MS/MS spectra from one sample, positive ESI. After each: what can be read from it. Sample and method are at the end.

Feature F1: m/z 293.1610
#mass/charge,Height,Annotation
83.0595,87,C4H7N2+
86.0959,162,C5H12N+
95.0596,69,C5H7N2+
107.0599,18,
109.0629,21,
110.0689,23,
110.0969,13,
120.0559,17,
122.0706,19,
124.0852,42,C6H10N3+
126.1137,18,
134.0710,64,C7H8N3+
135.0763,13,
136.0859,78,C7H10N3+
137.1065,64,C8H13N2+
138.1035,14,
139.1221,116,C8H15N2+
161.0819,13,
163.1216,16,
182.0806,29,C9H12NO3+
202.1337,21,
204.1492,30,C12H18N3+ (C2H3NO3 lost)
219.1607,627,
220.1627,57,
221.1761,185,C12H21N4+ (C2O3 lost)
222.1775,30,
247.1553,495,C13H19N4O+ (CH2O2 lost)
248.1574,75,
249.1675,23,
265.1661,144,C13H21N4O2+ (CO lost)
266.1704,29,
275.1502,126,C14H19N4O2+ (H2O lost)
276.1532,28,
293.1612,1000,C14H21N4O3+ (precursor)
Annotation: The ion is C14H21N4O3+. (p = 0.99). Retention time: 46 s.
Candidates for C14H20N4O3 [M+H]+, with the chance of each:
0.10 CC(C)CC1NC=CN(C(Cc2cnc[nH]2)C(=O)O)C1=O (in silico)
0.90 other

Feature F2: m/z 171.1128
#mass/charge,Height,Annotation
75.0524,19,
79.0548,5,C6H7+ (C2H8N2O2 lost)
80.0465,7,
81.0725,6,
83.0523,8,
84.0814,6,C5H10N+ (C3H5NO2 lost)
84.9560,6,
86.0947,120,C5H12N+ (C3H3NO2 lost)
87.0525,6,
87.1071,11,
89.0386,7,C7H5+ (CH10N2O2 lost)
97.0625,17,
98.0946,79,C6H12N+ (C2H3NO2 lost)
99.1004,7,
100.0720,20,
101.0337,7,C3H5N2O2+ (C5H10 lost)
114.0920,39,C6H12NO+ (C2H3NO lost)
115.0533,107,
116.0493,14,
122.0451,8,
123.0506,8,
125.0624,6,
126.0472,8,
126.0655,8,
126.0905,108,C7H12NO+ (CH3NO lost)
127.0924,28,
128.0159,6,
128.0551,15,
140.0491,6,
142.0645,96,
143.0655,26,
143.1165,117,C7H15N2O+ (CO lost)
146.0507,8,
152.1107,7,
161.9883,9,
171.1126,1000,C8H15N2O2+ (precursor)
Annotation: Likely formula C8H14N2O2 ([M+H]+, ion C8H15N2O2+). Likely class: Carboxylic acids and derivatives. A better scan would help confirm this. (p = 0.91). Retention time: 49 s.
Candidates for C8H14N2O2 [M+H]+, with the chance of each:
0.24 3-(2-methylpropyl)piperazine-2,5-dione, CC(C)CC1NC(=O)CNC1=O
0.09 CCC(C)C1NC(=O)CNC1=O
0.06 2-methyl-5-propan-2-yl-2,5-dihydropyrazine-3,6-diol, CC1N=C(O)C(C(C)C)N=C1O
0.61 other

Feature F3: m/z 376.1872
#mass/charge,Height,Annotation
84.0827,28,
86.0957,219,C5H12N+
110.0702,48,C5H8N3+
115.0550,24,
116.0702,218,C5H10NO2+
118.0636,66,C8H8N+
119.0461,41,C3H7N2O3+
129.1009,71,C6H13N2O+
130.0822,22,
136.0749,252,C8H10NO+
137.0802,23,
143.0697,38,
143.1190,48,
144.0784,51,C10H10N+
146.0589,167,C9H8NO+
156.0799,20,
157.0972,70,C7H13N2O2+
159.0914,37,
170.0584,27,
171.1132,159,C8H15N2O2+
188.0699,325,C11H10NO2+
189.0700,45,C15H9+
205.1022,154,C16H13+
206.0973,26,
211.1039,27,
225.1599,31,
233.1282,1000,C13H17N2O2+
234.1334,93,
242.1882,41,C17H24N+
244.1284,29,
261.1233,563,C14H17N2O3+
262.1297,84,
270.1827,128,
279.1348,228,
280.1341,23,
376.1870,147,C19H26N3O5+ (precursor)
Annotation: Tentatively Pro-Tyr-Pro, O=C(NC(Cc1ccc(O)cc1)C(=O)N1CCCC1C(=O)O)C1CCCN1 or a related isomer (C19H25N3O5, [M+H]+). (p = 0.51). Retention time: 49 s.
Candidates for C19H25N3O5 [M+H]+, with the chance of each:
0.17 Pro-Tyr-Pro, O=C(NC(Cc1ccc(O)cc1)C(=O)N1CCCC1C(=O)O)C1CCCN1
0.83 other

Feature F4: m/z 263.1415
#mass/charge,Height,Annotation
84.0783,36,
86.0955,1000,C5H12N+
98.0581,28,
104.0519,22,
110.0718,80,
117.0627,23,
120.0802,23,
126.0553,32,
128.1064,40,
129.1007,58,C6H13N2O+
130.0468,36,
130.0811,51,
132.0828,42,C6H14NS+
143.0744,27,
144.0809,72,C10H10N+
147.1127,86,C6H15N2O2+
150.0588,86,C5H12NO2S+
156.0779,64,
157.0966,25,
157.1332,383,C8H17N2O+
158.1337,46,
159.0909,96,C10H11N2+
165.1034,23,
168.0864,25,
170.0607,49,
185.1273,30,
186.1380,33,
188.0639,24,
195.1080,28,
215.1358,23,
217.1344,46,C10H21N2OS+ (CH2O2 lost)
226.1521,22,
244.1652,266,
245.0923,111,
245.1704,33,
263.1403,219,C11H23N2O3S+ (precursor)
Annotation: Likely formula C11H22N2O3S ([M+H]+, ion C11H23N2O3S+). Likely class: Carboxylic acids and derivatives. A better scan would help confirm this. (p = 0.84). Retention time: 49 s.

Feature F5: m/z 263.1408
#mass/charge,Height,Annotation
84.0794,121,C5H10N+
86.0954,1000,C5H12N+
87.0995,93,
110.0686,35,
120.0808,47,C8H10N+
126.0547,42,C6H8NO2+
129.0998,42,
130.0648,51,C9H8N+
130.0885,43,
132.0784,54,C9H10N+
133.0312,39,
136.0718,46,
139.1209,40,C8H15N2+
144.0832,58,C7H14NS+
145.0837,30,
147.1109,91,C6H15N2O2+
150.0572,148,C5H12NO2S+
154.0821,27,
156.0737,37,
157.1326,472,C8H17N2O+
158.1359,43,
159.0919,133,C10H11N2+
166.0798,27,
171.1122,84,C8H15N2O2+ (C3H8OS lost)
173.1295,31,
185.1293,44,C9H17N2O2+ (C2H6OS lost)
188.0689,32,
197.1190,28,
202.0974,27,
216.1438,31,
217.1331,54,
226.1588,30,
244.1648,241,
245.0918,152,
245.1656,80,
263.1381,350,C11H23N2O3S+ (precursor)
Annotation: Likely formula C11H22N2O3S ([M+H]+, ion C11H23N2O3S+). A better scan would help confirm this. (p = 0.76). Retention time: 50 s.

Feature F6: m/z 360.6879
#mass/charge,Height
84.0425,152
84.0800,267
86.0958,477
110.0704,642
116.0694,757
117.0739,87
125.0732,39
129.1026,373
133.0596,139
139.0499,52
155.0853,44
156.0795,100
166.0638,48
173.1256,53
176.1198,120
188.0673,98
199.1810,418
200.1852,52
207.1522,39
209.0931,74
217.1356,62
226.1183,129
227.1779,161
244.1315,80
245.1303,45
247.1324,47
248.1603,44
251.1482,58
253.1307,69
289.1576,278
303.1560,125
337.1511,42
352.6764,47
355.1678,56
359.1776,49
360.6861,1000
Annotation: Low-mass fragments fit 155.0853 C12H11+, 116.0694 C5H10NO2+, 86.0958 C5H12N+, 84.0800 C5H10N+. Formula: undetermined. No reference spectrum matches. Retention time: 50 s.

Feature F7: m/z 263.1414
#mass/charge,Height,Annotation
84.0798,100,C5H10N+
86.0955,1000,C5H12N+
87.0986,51,
104.0533,26,
110.0702,104,
120.0796,69,C8H10N+
121.0812,24,
126.0578,22,
126.0912,33,
129.1014,40,
130.0530,36,
130.0869,34,
136.0861,22,
144.0808,74,C10H10N+
147.0731,24,
147.1109,83,C6H15N2O2+
150.0585,166,C5H12NO2S+
156.0792,44,
157.1338,444,C8H17N2O+
158.1381,32,
159.0911,43,C10H11N2+
162.0921,61,C10H12NO+
171.1114,102,C8H15N2O2+ (C3H8OS lost)
181.1333,22,
185.1292,89,C9H17N2O2+ (C2H6OS lost)
186.1305,27,
217.1371,54,C10H21N2OS+ (CH2O2 lost)
221.1755,22,
244.1658,301,
245.0918,53,
245.1688,66,
263.1393,471,C11H23N2O3S+ (precursor)
Annotation: Likely formula C11H22N2O3S ([M+H]+, ion C11H23N2O3S+). Likely class: Carboxylic acids and derivatives. A better scan would help confirm this. (p = 0.86). Retention time: 51 s.

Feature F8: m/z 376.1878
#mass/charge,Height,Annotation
84.0798,35,
86.0961,259,C5H12N+
116.0702,294,C5H10NO2+
117.0717,29,
120.0789,47,C8H10N+
121.0645,26,
128.1063,22,
129.1009,115,C6H13N2O+
136.0750,316,C8H10NO+
143.1181,90,C7H15N2O+
156.0767,33,
157.0982,105,
171.1142,222,C13H15+
188.0700,49,C11H10NO2+
205.1166,158,C8H17N2O4+
206.1219,33,
225.1646,25,
233.1287,1000,C13H17N2O2+
234.1308,153,
242.1840,29,
244.1291,57,C10H18N3O4+
261.1240,667,C14H17N2O3+
262.1342,109,C17H16N3+
263.1407,26,
270.1820,139,
271.1838,28,
279.1332,191,C14H19N2O4+ (C5H7NO lost)
280.1394,30,
376.1882,160,C19H26N3O5+ (precursor)
Annotation: Tentatively Pro-Tyr-Pro, O=C(NC(Cc1ccc(O)cc1)C(=O)N1CCCC1C(=O)O)C1CCCN1 or a related isomer (C19H25N3O5, [M+H]+). (p = 0.70). Retention time: 51 s.
Candidates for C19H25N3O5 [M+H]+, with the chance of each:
0.70 Pro-Tyr-Pro, O=C(NC(Cc1ccc(O)cc1)C(=O)N1CCCC1C(=O)O)C1CCCN1
0.30 other

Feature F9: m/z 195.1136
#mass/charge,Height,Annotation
84.0805,6,C5H10N+
86.0962,5,C5H12N+
98.0593,123,C5H8NO+ (C5H7NO lost)
99.0637,14,
103.0497,5,C3H7N2O2+ (C7H8 lost)
106.0662,7,C7H8N+ (C3H7NO2 lost)
110.0648,7,
112.1082,13,
116.0664,18,
120.0800,17,C8H10N+ (C2H5NO2 lost)
121.0788,6,
122.0845,9,
124.1122,12,C8H14N+ (C2HNO2 lost)
125.0899,7,
127.0846,9,C6H11N2O+ (C4H4O lost)
132.0692,5,
134.0976,5,
135.0929,12,
139.0811,6,
143.0754,6,
149.1049,19,
152.1113,13,
154.0718,25,
156.0764,6,
165.0877,11,
166.0527,5,
169.1328,10,
171.0209,6,
172.0689,15,
172.1641,5,
177.1038,11,
178.1198,12,
187.1014,5,
195.1132,1000,C10H15N2O2+ (precursor)
Annotation: Ion formula probably C10H15N2O2+. (p = 0.79). Retention time: 51 s.

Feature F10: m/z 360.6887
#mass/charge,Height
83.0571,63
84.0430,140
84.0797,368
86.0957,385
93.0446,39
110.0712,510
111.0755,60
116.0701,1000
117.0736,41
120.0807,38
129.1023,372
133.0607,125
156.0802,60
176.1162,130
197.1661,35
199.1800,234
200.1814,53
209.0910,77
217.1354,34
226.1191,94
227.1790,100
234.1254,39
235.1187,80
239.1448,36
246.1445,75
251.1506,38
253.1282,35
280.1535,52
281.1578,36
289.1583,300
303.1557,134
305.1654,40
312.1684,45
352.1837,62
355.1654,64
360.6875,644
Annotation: Low-mass fragments fit 156.0802 C11H10N+, 116.0701 C5H10NO2+, 86.0957 C5H12N+, 84.0797 C5H10N+. Formula: undetermined. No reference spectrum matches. Retention time: 52 s.

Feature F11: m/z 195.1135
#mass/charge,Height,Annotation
84.0792,13,C5H10N+
86.0957,24,C5H12N+
98.0596,122,C5H8NO+ (C5H7NO lost)
110.0724,14,
111.0998,6,
112.1114,13,C7H14N+ (C3HNO2 lost)
113.1138,6,
116.0690,30,C5H10NO2+ (C5H5N lost)
120.0818,21,C8H10N+ (C2H5NO2 lost)
124.1121,11,C8H14N+ (C2HNO2 lost)
134.0967,5,C9H12N+ (CH3NO2 lost)
138.0534,6,C7H8NO2+ (C3H7N lost)
139.0874,10,C7H11N2O+ (C3H4O lost)
141.1392,5,
148.0798,5,
149.1081,6,C9H13N2+ (CH2O2 lost)
154.0701,5,
156.0742,5,
169.1333,14,
172.0690,25,
177.1034,14,
184.0563,8,
195.1133,1000,C10H15N2O2+ (precursor)
Annotation: Ion formula probably C10H15N2O2+. (p = 0.79). Retention time: 52 s.

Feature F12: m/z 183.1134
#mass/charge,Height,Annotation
80.0475,24,C5H6N+
86.0971,95,C5H12N+ (C4H3NO2 lost)
96.0738,13,
107.0602,31,C6H7N2+ (C3H8O2 lost)
109.0761,102,C6H9N2+ (C3H6O2 lost)
110.0786,29,
113.0668,12,
116.0812,18,
121.0752,85,C7H9N2+ (C2H6O2 lost)
122.0794,26,
123.0906,231,C7H11N2+ (C2H4O2 lost)
124.0730,12,
124.0909,37,
131.0620,14,
132.0703,71,
135.0943,56,
139.0930,17,
140.0694,19,C7H10NO2+ (C2H5N lost)
145.0741,18,
146.0863,18,
147.0928,118,
148.0965,24,
154.0536,31,
154.0872,15,
154.1315,16,
155.1194,28,
156.0661,25,
157.1350,33,
159.9690,32,
164.0707,206,
164.1046,18,
165.0686,18,
165.1028,371,C9H13N2O+ (H2O lost)
166.1041,30,
168.0706,18,
183.1135,1000,C9H15N2O2+ (precursor)
Annotation: The ion is C9H15N2O2+. Likely class: Diazines. A better scan would help confirm this. (p = 0.97). Retention time: 52 s.

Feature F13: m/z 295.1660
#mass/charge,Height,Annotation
83.0588,53,C4H7N2+
84.0800,63,C5H10N+
86.0958,1000,C5H12N+
87.0999,37,
91.0526,42,C7H7+
95.0587,29,
101.0669,31,
110.0681,51,
119.0410,41,
120.0780,104,
123.0472,29,
134.0726,40,
136.0631,625,
137.0772,52,
137.1061,59,C8H13N2+
156.0761,33,
160.0758,42,C10H10NO+
165.0532,53,C9H9O3+
166.0846,48,C9H12NO2+
178.0906,48,
182.0811,267,C9H12NO3+
187.1075,48,C8H15N2O3+
207.1160,28,
219.1586,154,
220.1645,73,
221.1774,29,
234.1296,42,
244.1685,65,
247.1552,74,
248.1590,29,
249.1607,36,
273.0780,33,
291.0860,97,
292.0894,48,
293.1640,131,
295.1661,134,
Annotation: [M+H]+ of C15H22N2O4; probably H-Leu-Tyr-OH, CC(C)CC(N)C(=O)NC(Cc1ccc(O)cc1)C(=O)O or a near isomer. Likely class: Carboxylic acids and derivatives. (p = 0.77). Retention time: 53 s.
Candidates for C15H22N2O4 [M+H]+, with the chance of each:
0.25 H-Leu-Tyr-OH, CC(C)CC(N)C(=O)NC(Cc1ccc(O)cc1)C(=O)O
0.13 Ile-Tyr, CCC(C)C(N)C(=O)NC(Cc1ccc(O)cc1)C(=O)O
0.62 other

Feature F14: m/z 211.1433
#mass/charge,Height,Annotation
84.0818,28,C5H10N+
85.0376,65,C3H5N2O+
86.0963,152,C5H12N+
96.0795,32,C6H10N+
97.0618,26,
98.0594,93,C5H8NO+
112.0862,30,
113.0344,67,C4H5N2O2+ (C7H14 lost)
113.1070,123,C6H13N2+ (C5H6O2 lost)
114.0908,55,C6H12NO+ (C5H7NO lost)
114.1119,26,
115.0915,30,
120.0783,228,
121.0784,32,
122.0840,32,
123.0876,45,
126.9899,22,
138.1290,81,
141.1019,261,C7H13N2O+ (C4H6O lost)
146.0919,25,
147.0922,21,C9H11N2+ (C2H8O2 lost)
150.0859,37,
151.0828,25,
153.0658,25,C7H9N2O2+ (C4H10 lost)
154.0708,40,
157.1182,42,
159.0934,28,
164.1069,147,C10H14NO+ (CH5NO lost)
166.0858,60,C9H12NO2+ (C2H7N lost)
167.1222,35,
169.0996,173,
171.1115,181,C8H15N2O2+ (C3H4 lost)
177.1000,29,C10H13N2O+ (CH6O lost)
183.1488,59,C10H19N2O+ (CO lost)
192.0953,39,
211.1444,1000,C11H19N2O2+ (precursor)
Annotation: Likely formula C11H18N2O2 ([M+H]+, ion C11H19N2O2+). A better scan would help confirm this. (p = 0.86). Retention time: 53 s.
Candidates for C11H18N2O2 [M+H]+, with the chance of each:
0.41 Cyclo(proline-leucine), CC(C)CC1NC(=O)C2CCCN2C1=O
0.04 C=CCC1NC(=O)C(C(C)CC)NC1=O (in silico)
0.55 other

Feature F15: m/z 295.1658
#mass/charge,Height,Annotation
84.0786,47,
86.0955,1000,C5H12N+
87.0996,62,
91.0542,30,
110.0705,45,
119.0485,34,
120.0795,106,C8H10N+
121.0640,25,
123.0410,26,
129.1019,27,
136.0627,872,
137.0798,21,
165.0503,24,
166.0864,20,
178.0872,28,
182.0806,198,C9H12NO3+
183.0850,42,
187.1109,44,C13H15O+
219.1589,53,
247.1544,25,
291.0850,51,
293.1587,68,
295.1650,130,
Annotation: [M+H]+ of C15H22N2O4; probably H-Leu-Tyr-OH, CC(C)CC(N)C(=O)NC(Cc1ccc(O)cc1)C(=O)O or a near isomer. Likely class: Carboxylic acids and derivatives. (p = 0.79). Retention time: 54 s.
Candidates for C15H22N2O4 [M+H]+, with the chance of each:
0.25 H-Leu-Tyr-OH, CC(C)CC(N)C(=O)NC(Cc1ccc(O)cc1)C(=O)O
0.13 Ile-Tyr, CCC(C)C(N)C(=O)NC(Cc1ccc(O)cc1)C(=O)O
0.62 other

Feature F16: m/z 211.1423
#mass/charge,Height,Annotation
85.0388,76,C3H5N2O+
85.0725,27,
86.0953,110,C5H12N+
96.0763,34,
98.0590,79,C5H8NO+
98.0948,34,C6H12N+
112.0860,80,
113.0310,98,
113.1064,121,C6H13N2+ (C5H6O2 lost)
114.0931,49,
120.0794,662,C8H10N+ (C3H9NO2 lost)
123.0915,46,C7H11N2+ (C4H8O2 lost)
124.1135,31,
133.0705,31,
137.0726,44,
138.1297,85,
141.1011,330,C7H13N2O+ (C4H6O lost)
149.0700,28,C8H9N2O+ (C3H10O lost)
149.1088,36,
150.0848,28,
153.0631,50,
154.0711,62,
155.1208,28,
157.1089,135,
164.1086,38,
166.0831,111,
169.0993,156,
170.1037,56,
171.1116,123,C8H15N2O2+ (C3H4 lost)
174.1351,34,
183.1481,99,C10H19N2O+ (CO lost)
184.1571,37,
192.1023,96,
193.0979,58,
194.1321,31,
211.1446,1000,C11H19N2O2+ (precursor)
Annotation: Likely formula C11H18N2O2 ([M+H]+, ion C11H19N2O2+). (p = 0.71). Retention time: 54 s.

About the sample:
Organism or sample type: Escherichia coli
Mass spectrometer: maXis 4G
Material: culture supernatant
Extract: solid-phase extraction, methanol eluate
Medium: tryptic soy broth
Study: AMG Bloom Attack
Keywords: bacteria, cultures, bloom
